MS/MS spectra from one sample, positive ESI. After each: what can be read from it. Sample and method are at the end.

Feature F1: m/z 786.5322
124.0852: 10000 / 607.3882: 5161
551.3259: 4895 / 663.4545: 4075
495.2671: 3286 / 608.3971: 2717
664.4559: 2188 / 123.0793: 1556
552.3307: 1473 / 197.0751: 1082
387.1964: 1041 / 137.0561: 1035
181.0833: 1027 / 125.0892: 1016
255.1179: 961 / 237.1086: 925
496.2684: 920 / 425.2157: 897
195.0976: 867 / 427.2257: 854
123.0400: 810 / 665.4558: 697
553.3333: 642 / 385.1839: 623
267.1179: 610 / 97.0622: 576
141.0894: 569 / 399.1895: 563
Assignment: Low-mass fragments fit 124.0852 C6H10N3+. Eluted at 690 s.

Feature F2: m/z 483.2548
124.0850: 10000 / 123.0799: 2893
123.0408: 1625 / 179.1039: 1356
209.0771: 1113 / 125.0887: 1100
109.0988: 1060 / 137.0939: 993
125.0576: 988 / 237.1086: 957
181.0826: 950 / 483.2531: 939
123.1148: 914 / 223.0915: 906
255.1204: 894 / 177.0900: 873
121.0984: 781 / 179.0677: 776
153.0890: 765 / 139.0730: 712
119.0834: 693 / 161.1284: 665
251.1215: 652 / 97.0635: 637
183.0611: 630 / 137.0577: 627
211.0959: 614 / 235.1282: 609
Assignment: Low-mass fragments fit 124.0850 C6H10N3+. Eluted at 690 s.

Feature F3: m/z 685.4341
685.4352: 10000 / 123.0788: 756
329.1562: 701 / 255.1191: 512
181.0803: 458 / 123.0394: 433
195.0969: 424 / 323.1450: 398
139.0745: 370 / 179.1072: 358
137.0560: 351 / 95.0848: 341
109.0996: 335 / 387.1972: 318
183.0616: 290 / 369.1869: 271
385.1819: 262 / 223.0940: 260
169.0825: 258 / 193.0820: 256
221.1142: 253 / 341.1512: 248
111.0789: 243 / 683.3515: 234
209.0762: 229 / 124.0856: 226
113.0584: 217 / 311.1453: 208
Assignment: Low-mass fragments fit 139.0745 C8H11O2+, 124.0856 C6H10N3+, 109.0996 C8H13+, 95.0848 C7H11+. Eluted at 692 s.

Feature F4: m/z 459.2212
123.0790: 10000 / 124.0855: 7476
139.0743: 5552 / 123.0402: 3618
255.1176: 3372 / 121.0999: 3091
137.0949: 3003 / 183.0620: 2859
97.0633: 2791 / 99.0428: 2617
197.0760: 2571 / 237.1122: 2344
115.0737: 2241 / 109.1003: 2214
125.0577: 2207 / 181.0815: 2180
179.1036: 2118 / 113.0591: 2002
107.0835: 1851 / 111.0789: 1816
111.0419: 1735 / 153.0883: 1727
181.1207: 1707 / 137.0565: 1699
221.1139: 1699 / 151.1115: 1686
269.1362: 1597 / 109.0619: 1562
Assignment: Low-mass fragments fit 137.0949 C9H13O+, 124.0855 C6H10N3+, 121.0999 C9H13+, 113.0591 C6H9O2+, 109.1003 C8H13+. Eluted at 696 s.

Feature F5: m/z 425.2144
124.0856: 10000 / 123.0797: 4429
123.0398: 2443 / 237.1070: 2251
137.0945: 2233 C9H13O+ / 109.0994: 1957 C8H13+
223.0904: 1760 / 181.0818: 1725
255.1173: 1604 / 95.0847: 1569 C7H11+
121.0987: 1498 / 121.0623: 1203
125.0925: 1158 C6H14NaO+ / 179.1043: 1110 C11H15O2+
221.1134: 972 C11H18NaO3+ / 295.1513: 967 C16H23O5+
111.0793: 945 C7H11O+ / 137.0561: 941
163.0698: 914 / 423.1984: 905
113.0596: 860 C6H9O2+ / 235.1281: 838 C12H20NaO3+
195.0984: 833 / 97.0999: 780 C7H13+
83.0841: 775 C6H11+ / 139.0727: 775
147.1169: 771 / 125.0568: 767 C5H10NaO2+
Assignment: Ion formula probably C20H34NaO8+. A better scan would help confirm this. Eluted at 703 s.

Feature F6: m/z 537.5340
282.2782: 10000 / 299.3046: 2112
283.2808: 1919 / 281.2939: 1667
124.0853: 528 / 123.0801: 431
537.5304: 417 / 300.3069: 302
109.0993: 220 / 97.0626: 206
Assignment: Ion formula probably C34H69N2O2+. A better scan would help confirm this. Eluted at 703 s.

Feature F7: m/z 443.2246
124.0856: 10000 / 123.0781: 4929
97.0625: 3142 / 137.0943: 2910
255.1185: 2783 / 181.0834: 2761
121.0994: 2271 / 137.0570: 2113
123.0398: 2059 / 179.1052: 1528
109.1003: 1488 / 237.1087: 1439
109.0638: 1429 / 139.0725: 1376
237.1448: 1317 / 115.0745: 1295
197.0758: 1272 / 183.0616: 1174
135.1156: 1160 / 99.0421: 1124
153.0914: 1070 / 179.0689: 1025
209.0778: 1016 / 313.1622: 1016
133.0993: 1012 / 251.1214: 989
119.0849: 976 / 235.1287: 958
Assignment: Low-mass fragments fit 135.1156 C10H15+, 133.0993 C10H13+, 124.0856 C6H10N3+, 121.0994 C9H13+, 119.0849 C9H11+, 115.0745 C6H11O2+, 109.1003 C8H13+, 109.0638 C7H9O+. Eluted at 707 s.

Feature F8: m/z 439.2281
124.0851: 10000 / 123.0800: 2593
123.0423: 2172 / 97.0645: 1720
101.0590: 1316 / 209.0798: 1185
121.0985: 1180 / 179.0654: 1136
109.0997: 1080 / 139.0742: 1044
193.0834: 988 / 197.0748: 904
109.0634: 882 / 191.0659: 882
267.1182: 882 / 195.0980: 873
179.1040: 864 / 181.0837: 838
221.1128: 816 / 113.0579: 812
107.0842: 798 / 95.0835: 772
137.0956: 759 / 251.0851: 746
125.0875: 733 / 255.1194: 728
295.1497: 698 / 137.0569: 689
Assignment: Low-mass fragments fit 124.0851 C6H10N3+, 109.0997 C8H13+, 107.0842 C8H11+, 101.0590 C5H9O2+, 97.0645 C6H9O+. Eluted at 708 s.

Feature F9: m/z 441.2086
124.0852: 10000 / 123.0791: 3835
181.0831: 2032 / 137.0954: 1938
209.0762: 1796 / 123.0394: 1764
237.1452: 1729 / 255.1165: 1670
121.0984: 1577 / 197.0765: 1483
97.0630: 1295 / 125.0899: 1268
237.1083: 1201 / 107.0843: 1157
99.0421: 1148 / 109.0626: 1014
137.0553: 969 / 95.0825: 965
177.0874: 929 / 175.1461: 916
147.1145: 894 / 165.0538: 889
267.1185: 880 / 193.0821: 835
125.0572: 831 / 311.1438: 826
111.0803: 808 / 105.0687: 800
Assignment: Low-mass fragments fit 137.0954 C9H13O+, 124.0852 C6H10N3+, 107.0843 C8H11+, 105.0687 C8H9+. Eluted at 709 s.

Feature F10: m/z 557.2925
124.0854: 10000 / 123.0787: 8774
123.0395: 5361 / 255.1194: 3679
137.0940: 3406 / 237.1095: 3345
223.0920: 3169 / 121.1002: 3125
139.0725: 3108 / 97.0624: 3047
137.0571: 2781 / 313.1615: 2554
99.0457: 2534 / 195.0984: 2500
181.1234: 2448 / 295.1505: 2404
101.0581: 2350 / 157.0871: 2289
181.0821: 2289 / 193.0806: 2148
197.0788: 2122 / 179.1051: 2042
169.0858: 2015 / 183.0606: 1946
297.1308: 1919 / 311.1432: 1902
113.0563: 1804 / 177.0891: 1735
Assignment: Low-mass fragments fit 124.0854 C6H10N3+, 121.1002 C9H13+. Eluted at 710 s.

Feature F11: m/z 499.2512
124.0848: 10000 / 123.0795: 6367
123.0404: 4661 / 195.0984: 3716
137.0954: 3198 C9H13O+ / 237.1078: 3086
137.0566: 3071 / 255.1190: 2805
121.0995: 2778 C9H13+ / 139.0726: 2695 C6H12NaO2+
97.0620: 2666 C4H10NaO+ / 235.1267: 2568
181.0834: 2512 / 179.1042: 2505 C11H15O2+
209.0784: 2379 / 253.1013: 2246 C11H18NaO5+
123.1142: 2057 / 223.0894: 2057
109.0986: 2008 / 369.1859: 1924
251.1243: 1805 / 165.0535: 1770 C9H9O3+
281.1331: 1736 C13H22NaO5+ / 113.0581: 1693 C6H9O2+
197.0775: 1644 / 253.1439: 1575
169.0822: 1526 C7H14NaO3+ / 309.1653: 1378
Assignment: Ion formula probably C23H40NaO10+. Eluted at 713 s.

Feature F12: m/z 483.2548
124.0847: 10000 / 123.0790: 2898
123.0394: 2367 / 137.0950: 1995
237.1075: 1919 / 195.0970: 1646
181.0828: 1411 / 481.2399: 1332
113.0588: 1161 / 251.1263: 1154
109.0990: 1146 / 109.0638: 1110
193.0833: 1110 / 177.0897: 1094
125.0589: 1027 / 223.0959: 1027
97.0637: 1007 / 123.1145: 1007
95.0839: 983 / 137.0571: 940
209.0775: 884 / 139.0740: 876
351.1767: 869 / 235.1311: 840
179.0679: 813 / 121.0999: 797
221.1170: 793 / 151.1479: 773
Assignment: Low-mass fragments fit 137.0950 C9H13O+, 125.0589 C7H9O2+, 121.0999 C9H13+, 113.0588 C6H9O2+, 109.0638 C7H9O+, 95.0839 C7H11+. Eluted at 713 s.

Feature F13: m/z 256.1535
137.0946: 10000 C9H13O+ / 139.0735: 2678 C8H11O2+
123.0782: 2139 / 122.0702: 1848
140.0751: 1501 / 98.0593: 1403 C5H8NO+
179.1010: 1367 / 95.0828: 1232
138.0989: 1140 / 93.0699: 1098 C7H9+
97.0625: 1091 / 238.1433: 1091
109.1000: 1069 C8H13+ / 111.0418: 850
109.0657: 829 / 256.1537: 822 precursor
122.1003: 765 / 108.0867: 687
135.1121: 652 / 149.0945: 623 C10H13O+
155.1048: 609 C9H15O2+ / 121.0969: 581
91.0535: 574 C7H7+ / 115.0534: 559 C9H7+
159.0758: 552 / 130.0709: 538
181.1044: 538
Assignment: Composition C13H22NO4+; not identified further. A better scan would help confirm this. Eluted at 729 s.

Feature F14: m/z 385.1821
255.1194: 10000 / 183.0606: 6382 C7H12NaO4+
123.0397: 5322 / 181.0842: 4397
195.1000: 2776 / 123.0802: 2114
197.0771: 2025 / 179.0654: 1963 C8H12NaO3+
121.0611: 1766 C6H10NaO+ / 253.1007: 1565
209.0783: 1492 / 177.0912: 1418
137.0563: 1346 / 223.0950: 1312
165.0506: 1228 C7H10NaO3+ / 138.0621: 1155
179.1049: 1082 C11H15O2+ / 151.0740: 1060 C9H11O2+
239.0888: 1032 / 193.0809: 1021 C9H14NaO3+
383.1966: 1021 / 125.0195: 992 C4H6NaO3+
385.1827: 992 precursor / 139.0328: 981
164.0804: 970 / 237.1068: 959
221.1123: 948 C11H18NaO3+ / 124.0807: 903
Assignment: Ion formula probably C17H30NaO8+. Eluted at 735 s.

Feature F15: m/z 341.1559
209.0765: 10000 / 123.0398: 3420
183.0610: 3154 C7H12NaO4+ / 341.1559: 2500 precursor
193.0821: 1991 C9H14NaO3+ / 255.1185: 1898
181.0817: 1573 / 95.0480: 1494 C6H7O+
137.0947: 1403 C9H13O+ / 153.0897: 1395 C9H13O2+
339.1419: 1343 / 339.1700: 1237
109.0989: 1019 / 121.0615: 1005 C6H10NaO+
197.0786: 966 / 123.1165: 939 C9H15+
210.0795: 886 / 179.0672: 867
125.0542: 826 / 111.0806: 807
151.0719: 754 C7H12NaO2+ / 195.0957: 707
123.0780: 681 / 163.1090: 655
111.0478: 628 / 103.0525: 609 C8H7+
177.1248: 609 C12H17O+ / 211.0868: 609
Assignment: Ion formula probably C15H26NaO7+. Another ion of the same compound would help confirm this. Eluted at 736 s.

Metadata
Study organism: Homo sapiens
Instrument: maXis
Preparation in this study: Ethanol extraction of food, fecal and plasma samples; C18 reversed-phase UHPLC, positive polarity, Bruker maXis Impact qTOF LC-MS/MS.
Extract: ethanol
Method: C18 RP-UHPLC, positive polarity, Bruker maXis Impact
Study: CIAO C18-LC-MS/MS Positive Polarity
Accession: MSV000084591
